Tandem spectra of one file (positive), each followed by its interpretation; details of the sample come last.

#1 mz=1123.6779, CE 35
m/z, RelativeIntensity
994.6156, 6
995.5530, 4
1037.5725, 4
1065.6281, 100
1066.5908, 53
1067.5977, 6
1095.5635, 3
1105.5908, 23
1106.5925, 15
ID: Tentatively Aureobasidin A, CCC(C)C1NC(=O)C2CCCN2C(=O)C(Cc2ccccc2)N(C)C(=O)C(Cc2ccccc2)NC(=O)C(C(C)C)N(C)C(=O)C(C(C)CC)OC(=O)C(C(C)(C)O)N(C)C(=O)C(CC(C)C)NC(=O)C(C(C)C)N(C)C1=O or a related isomer (C60H92N8O11, [M+Na]+). This scan alone may not settle the call. Eluted at 3293 s.
Candidates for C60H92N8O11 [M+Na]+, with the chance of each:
  0.68 Aureobasidin A, CCC(C)C1NC(=O)C2CCCN2C(=O)C(Cc2ccccc2)N(C)C(=O)C(Cc2ccccc2)NC(=O)C(C(C)C)N(C)C(=O)C(C(C)CC)OC(=O)C(C(C)(C)O)N(C)C(=O)C(CC(C)C)NC(=O)C(C(C)C)N(C)C1=O
  0.32 not listed

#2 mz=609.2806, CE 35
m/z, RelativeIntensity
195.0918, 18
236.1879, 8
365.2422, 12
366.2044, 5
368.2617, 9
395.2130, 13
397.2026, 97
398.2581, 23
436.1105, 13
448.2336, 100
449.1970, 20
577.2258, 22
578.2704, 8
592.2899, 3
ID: [M+H]+ of C33H40N2O9; best candidate, uncertain: Reserpine, COC(=O)C1C2CC3c4[nH]c5cc(OC)ccc5c4CCN3CC2CC(OC(=O)c2cc(OC)c(OC)c(OC)c2)C1OC. This scan alone may not settle the call. Eluted at 3297 s.
Candidates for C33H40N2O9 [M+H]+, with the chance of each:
  0.58 Reserpine, COC(=O)C1C2CC3c4[nH]c5cc(OC)ccc5c4CCN3CC2CC(OC(=O)c2cc(OC)c(OC)c(OC)c2)C1OC
  0.06 Methoserpidine, COC(=O)C1C2CC3c4[nH]c5ccc(OC)cc5c4CCN3CC2CC(OC(=O)c2cc(OC)c(OC)c(OC)c2)C1OC
  0.36 not listed
Assigned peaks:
  195.0918 = C13H11N2+
  365.2422 = C20H33N2O4+
  366.2044 = C23H28NO3+
  395.2130 = C27H27N2O+
  397.2026 = C24H29O5+
  448.2336 = C24H34NO7+ loss of C9H7NO2
  449.1970 = C27H29O6+ loss of C6H12N2O3

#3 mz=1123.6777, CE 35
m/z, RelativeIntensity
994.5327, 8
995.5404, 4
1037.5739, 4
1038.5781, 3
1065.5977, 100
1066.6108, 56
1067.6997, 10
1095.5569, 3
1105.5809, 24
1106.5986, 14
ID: C60H92N8NaO11+; most likely C60H92N8O11 as [M+Na]+. No structure assigned. This scan alone may not settle the call. Eluted at 3297 s.
Candidates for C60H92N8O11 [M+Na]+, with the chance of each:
  0.29 Aureobasidin A, CCC(C)C1NC(=O)C2CCCN2C(=O)C(Cc2ccccc2)N(C)C(=O)C(Cc2ccccc2)NC(=O)C(C(C)C)N(C)C(=O)C(C(C)CC)OC(=O)C(C(C)(C)O)N(C)C(=O)C(CC(C)C)NC(=O)C(C(C)C)N(C)C1=O
  0.71 not listed
Assigned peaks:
  994.5327 = C52H73N7NaO11+ loss of C8H19N
  995.5404 = C53H76N6NaO11+ loss of C7H16N2
  1065.5977 = C56H82N8NaO11+ loss of C4H10

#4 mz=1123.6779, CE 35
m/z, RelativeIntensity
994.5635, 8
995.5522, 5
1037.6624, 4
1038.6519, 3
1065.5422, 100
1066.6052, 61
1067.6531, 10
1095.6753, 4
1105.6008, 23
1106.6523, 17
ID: Tentative composition C60H92N8NaO11+. This scan alone may not settle the call. Some main peaks are unassigned, so the spectrum may be mixed. Eluted at 3290 s.

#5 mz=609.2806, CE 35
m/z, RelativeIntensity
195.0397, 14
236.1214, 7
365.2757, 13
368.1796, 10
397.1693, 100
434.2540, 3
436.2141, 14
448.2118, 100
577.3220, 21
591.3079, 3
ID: [M+H]+ of C33H40N2O9; best candidate, uncertain: Reserpine, COC(=O)C1C2CC3c4[nH]c5cc(OC)ccc5c4CCN3CC2CC(OC(=O)c2cc(OC)c(OC)c(OC)c2)C1OC. This scan alone may not settle the call. Eluted at 3293 s.
Candidates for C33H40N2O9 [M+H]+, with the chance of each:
  0.53 Reserpine, COC(=O)C1C2CC3c4[nH]c5cc(OC)ccc5c4CCN3CC2CC(OC(=O)c2cc(OC)c(OC)c(OC)c2)C1OC
  0.24 Methoserpidine, COC(=O)C1C2CC3c4[nH]c5ccc(OC)cc5c4CCN3CC2CC(OC(=O)c2cc(OC)c(OC)c(OC)c2)C1OC
  0.23 not listed
Assigned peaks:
  195.0397 = C8H7N2O4+
  436.2141 = C26H30NO5+ loss of C7H11NO4
  448.2118 = C27H30NO5+ loss of C6H11NO4

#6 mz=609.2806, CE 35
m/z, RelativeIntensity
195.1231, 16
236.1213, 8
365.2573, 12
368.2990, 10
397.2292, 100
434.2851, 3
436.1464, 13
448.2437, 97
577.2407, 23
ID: [M+H]+ of C33H40N2O9; best candidate, uncertain: Reserpine, COC(=O)C1C2CC3c4[nH]c5cc(OC)ccc5c4CCN3CC2CC(OC(=O)c2cc(OC)c(OC)c(OC)c2)C1OC. This scan alone may not settle the call. Eluted at 3290 s.
Candidates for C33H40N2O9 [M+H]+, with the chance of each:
  0.52 Reserpine, COC(=O)C1C2CC3c4[nH]c5cc(OC)ccc5c4CCN3CC2CC(OC(=O)c2cc(OC)c(OC)c(OC)c2)C1OC
  0.17 Methoserpidine, COC(=O)C1C2CC3c4[nH]c5ccc(OC)cc5c4CCN3CC2CC(OC(=O)c2cc(OC)c(OC)c(OC)c2)C1OC
  0.03 COC(=O)C1=C(OC)C(OC(=O)c2cc(OC)c(OC)c(OC)c2)CC2CN3CCC4c5ccc(OC)cc5NC4C3CC12
  0.28 not listed
Assigned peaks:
  195.1231 = C8H19O5+
  365.2573 = C24H33N2O+
  397.2292 = C27H29N2O+

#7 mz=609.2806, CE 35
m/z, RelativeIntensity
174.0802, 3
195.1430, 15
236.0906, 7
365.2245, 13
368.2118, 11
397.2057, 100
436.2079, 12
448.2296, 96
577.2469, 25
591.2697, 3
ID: Tentatively Reserpine, COC(=O)C1C2CC3c4[nH]c5cc(OC)ccc5c4CCN3CC2CC(OC(=O)c2cc(OC)c(OC)c(OC)c2)C1OC or a related isomer (C33H40N2O9, [M+H]+). Eluted at 3295 s.
Candidates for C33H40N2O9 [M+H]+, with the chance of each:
  0.44 Reserpine, COC(=O)C1C2CC3c4[nH]c5cc(OC)ccc5c4CCN3CC2CC(OC(=O)c2cc(OC)c(OC)c(OC)c2)C1OC
  0.14 Methoserpidine, COC(=O)C1C2CC3c4[nH]c5ccc(OC)cc5c4CCN3CC2CC(OC(=O)c2cc(OC)c(OC)c(OC)c2)C1OC
  0.42 not listed
Assigned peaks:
  236.0906 = C12H14NO4+

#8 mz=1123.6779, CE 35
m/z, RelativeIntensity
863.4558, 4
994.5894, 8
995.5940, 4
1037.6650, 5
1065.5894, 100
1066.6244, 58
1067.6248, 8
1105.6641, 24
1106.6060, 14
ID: Tentatively Aureobasidin A, CCC(C)C1NC(=O)C2CCCN2C(=O)C(Cc2ccccc2)N(C)C(=O)C(Cc2ccccc2)NC(=O)C(C(C)C)N(C)C(=O)C(C(C)CC)OC(=O)C(C(C)(C)O)N(C)C(=O)C(CC(C)C)NC(=O)C(C(C)C)N(C)C1=O or a related isomer (C60H92N8O11, [M+Na]+). This scan alone may not settle the call. Eluted at 3287 s.
Candidates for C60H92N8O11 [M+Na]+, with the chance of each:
  0.68 Aureobasidin A, CCC(C)C1NC(=O)C2CCCN2C(=O)C(Cc2ccccc2)N(C)C(=O)C(Cc2ccccc2)NC(=O)C(C(C)C)N(C)C(=O)C(C(C)CC)OC(=O)C(C(C)(C)O)N(C)C(=O)C(CC(C)C)NC(=O)C(C(C)C)N(C)C1=O
  0.32 not listed
Assigned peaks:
  1065.5894 = C56H82N8NaO11+ loss of C4H10
  1066.6244 = C57H85N7NaO11+ loss of C3H7N
  1105.6641 = C60H90N8NaO10+ loss of H2O

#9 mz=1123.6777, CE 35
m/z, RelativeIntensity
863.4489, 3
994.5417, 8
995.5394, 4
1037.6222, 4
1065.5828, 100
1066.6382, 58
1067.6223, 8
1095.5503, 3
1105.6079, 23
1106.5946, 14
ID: Tentative composition C60H92N8NaO11+. This scan alone may not settle the call. Some main peaks are unassigned, so the spectrum may be mixed. Eluted at 3288 s.

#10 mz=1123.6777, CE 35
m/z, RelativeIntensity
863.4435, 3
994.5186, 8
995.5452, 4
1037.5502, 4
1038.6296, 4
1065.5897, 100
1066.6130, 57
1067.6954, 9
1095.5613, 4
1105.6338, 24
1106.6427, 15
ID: Tentatively Aureobasidin A, CCC(C)C1NC(=O)C2CCCN2C(=O)C(Cc2ccccc2)N(C)C(=O)C(Cc2ccccc2)NC(=O)C(C(C)C)N(C)C(=O)C(C(C)CC)OC(=O)C(C(C)(C)O)N(C)C(=O)C(CC(C)C)NC(=O)C(C(C)C)N(C)C1=O or a related isomer (C60H92N8O11, [M+Na]+). This scan alone may not settle the call. Eluted at 3294 s.
Candidates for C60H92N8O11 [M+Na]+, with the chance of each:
  0.68 Aureobasidin A, CCC(C)C1NC(=O)C2CCCN2C(=O)C(Cc2ccccc2)N(C)C(=O)C(Cc2ccccc2)NC(=O)C(C(C)C)N(C)C(=O)C(C(C)CC)OC(=O)C(C(C)(C)O)N(C)C(=O)C(CC(C)C)NC(=O)C(C(C)C)N(C)C1=O
  0.32 not listed
Assigned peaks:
  994.5186 = C52H73N7NaO11+ loss of C8H19N
  995.5452 = C53H76N6NaO11+ loss of C7H16N2
  1065.5897 = C56H82N8NaO11+ loss of C4H10
  1066.6130 = C57H85N7NaO11+ loss of C3H7N
  1106.6427 = C60H89N7NaO11+ loss of NH3

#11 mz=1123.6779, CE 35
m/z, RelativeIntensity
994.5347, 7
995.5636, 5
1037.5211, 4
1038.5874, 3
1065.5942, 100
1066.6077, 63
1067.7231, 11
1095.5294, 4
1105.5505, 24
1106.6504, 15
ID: Tentatively Aureobasidin A, CCC(C)C1NC(=O)C2CCCN2C(=O)C(Cc2ccccc2)N(C)C(=O)C(Cc2ccccc2)NC(=O)C(C(C)C)N(C)C(=O)C(C(C)CC)OC(=O)C(C(C)(C)O)N(C)C(=O)C(CC(C)C)NC(=O)C(C(C)C)N(C)C1=O or a related isomer (C60H92N8O11, [M+Na]+). This scan alone may not settle the call. Eluted at 3296 s.
Candidates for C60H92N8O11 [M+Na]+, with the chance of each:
  0.68 Aureobasidin A, CCC(C)C1NC(=O)C2CCCN2C(=O)C(Cc2ccccc2)N(C)C(=O)C(Cc2ccccc2)NC(=O)C(C(C)C)N(C)C(=O)C(C(C)CC)OC(=O)C(C(C)(C)O)N(C)C(=O)C(CC(C)C)NC(=O)C(C(C)C)N(C)C1=O
  0.32 not listed
Assigned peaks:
  994.5347 = C52H73N7NaO11+ loss of C8H19N
  1065.5942 = C56H82N8NaO11+ loss of C4H10
  1106.6504 = C60H89N7NaO11+ loss of NH3

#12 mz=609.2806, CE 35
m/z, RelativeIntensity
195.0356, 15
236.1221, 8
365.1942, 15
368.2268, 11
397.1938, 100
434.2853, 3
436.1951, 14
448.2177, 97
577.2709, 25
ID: [M+H]+ of C33H40N2O9; best candidate, uncertain: Reserpine, COC(=O)C1C2CC3c4[nH]c5cc(OC)ccc5c4CCN3CC2CC(OC(=O)c2cc(OC)c(OC)c(OC)c2)C1OC. This scan alone may not settle the call. Eluted at 3292 s.
Candidates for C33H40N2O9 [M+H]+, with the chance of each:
  0.58 Reserpine, COC(=O)C1C2CC3c4[nH]c5cc(OC)ccc5c4CCN3CC2CC(OC(=O)c2cc(OC)c(OC)c(OC)c2)C1OC
  0.06 Methoserpidine, COC(=O)C1C2CC3c4[nH]c5ccc(OC)cc5c4CCN3CC2CC(OC(=O)c2cc(OC)c(OC)c(OC)c2)C1OC
  0.36 not listed
Assigned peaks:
  436.1951 = C22H30NO8+ loss of C11H11NO

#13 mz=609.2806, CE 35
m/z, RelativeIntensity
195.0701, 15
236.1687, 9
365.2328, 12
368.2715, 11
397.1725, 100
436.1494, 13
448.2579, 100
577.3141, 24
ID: Tentative composition C33H41N2O9+. This scan alone may not settle the call. Eluted at 3296 s.
Candidates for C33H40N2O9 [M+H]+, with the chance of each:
  0.07 Reserpine, COC(=O)C1C2CC3c4[nH]c5cc(OC)ccc5c4CCN3CC2CC(OC(=O)c2cc(OC)c(OC)c(OC)c2)C1OC
  0.03 Methoserpidine, COC(=O)C1C2CC3c4[nH]c5ccc(OC)cc5c4CCN3CC2CC(OC(=O)c2cc(OC)c(OC)c(OC)c2)C1OC
  0.90 not listed
Assigned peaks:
  365.2328 = C21H33O5+

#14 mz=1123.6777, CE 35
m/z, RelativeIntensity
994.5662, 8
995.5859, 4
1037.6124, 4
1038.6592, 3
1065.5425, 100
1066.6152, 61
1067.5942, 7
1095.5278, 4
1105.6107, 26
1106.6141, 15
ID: Tentative composition C60H92N8NaO11+. This scan alone may not settle the call. Some main peaks are unassigned, so the spectrum may be mixed. Eluted at 3286 s.

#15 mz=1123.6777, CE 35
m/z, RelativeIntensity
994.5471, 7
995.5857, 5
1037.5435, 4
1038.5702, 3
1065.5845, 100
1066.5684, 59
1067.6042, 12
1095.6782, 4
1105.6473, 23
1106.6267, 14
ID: Tentative composition C60H92N8NaO11+. This scan alone may not settle the call. Some main peaks are unassigned, so the spectrum may be mixed. Eluted at 3291 s.

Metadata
Organism listed for the study: Cucurbita maxima
Instrument: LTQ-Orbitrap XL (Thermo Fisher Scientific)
Run details: isolate: KDRI2022_SE67_CM0001; treatment: boiled; tissue: fruit
Dataset: LC-MS analysis of boiled squash
